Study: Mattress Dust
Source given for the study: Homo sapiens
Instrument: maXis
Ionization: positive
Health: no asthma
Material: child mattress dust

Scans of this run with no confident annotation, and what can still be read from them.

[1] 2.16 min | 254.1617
(98.0609, 79) <C5H8NO+>;
(122.0979, 53) <C8H12N+>;
(125.0715, 189) <C6H9N2O+>;
(167.1191, 281) <C9H15N2O+>;
(168.1209, 36);
(194.1299, 52) <C10H16N3O+>;
(195.1135, 999) <C10H15N2O2+>;
(196.1152, 87);
(237.1318, 37);
(254.1643, 119)
Which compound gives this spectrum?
[M+H]+ of C11H19N5O2; a weak lead is Verpacamide A, NC(N)=NCCCC1NC(=O)C2CCCN2C1=O or something close to it. Likely class: Carboxylic acids and derivatives.
Structure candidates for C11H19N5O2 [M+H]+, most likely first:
Verpacamide A, NC(N)=NCCCC1NC(=O)C2CCCN2C1=O 58%
not listed 42%

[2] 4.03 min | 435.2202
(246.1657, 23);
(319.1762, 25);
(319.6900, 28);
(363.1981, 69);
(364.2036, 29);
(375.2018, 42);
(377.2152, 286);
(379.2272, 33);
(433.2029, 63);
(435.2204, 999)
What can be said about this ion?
Losses from the precursor: C2H4O2 to 375.2018. Ranked ion formulas (unconfirmed): C24H35O5S+ 0.26. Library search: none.

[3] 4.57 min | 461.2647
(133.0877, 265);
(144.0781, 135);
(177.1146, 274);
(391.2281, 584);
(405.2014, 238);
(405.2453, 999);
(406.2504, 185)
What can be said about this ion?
Losses from the precursor: C4H8 to 405.2014. No formula scored well. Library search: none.

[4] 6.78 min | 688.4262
(133.0855, 47) <C6H13O3+>;
(147.1012, 75) <C7H15O3+>;
(191.1267, 48) <C9H19O4+>;
(688.4264, 999) <C35H62NO12+ (precursor)>
What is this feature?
Tentative composition C35H62NO12+.

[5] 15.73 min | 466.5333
(214.2530, 75) <C14H32N+>;
(215.2598, 33);
(242.2817, 30) <C16H36N+>;
(466.5341, 999) <C32H68N+ (precursor)>
Annotation?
Likely formula C32H68N ([M]+, ion C32H68N+). Likely class: Organonitrogen compounds.
Structure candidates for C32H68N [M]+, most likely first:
dodecyl-dimethyl-octadecylazanium, CCCCCCCCCCCCCCCCCC[N+](C)(C)CCCCCCCCCCCC 13%
not listed 87%
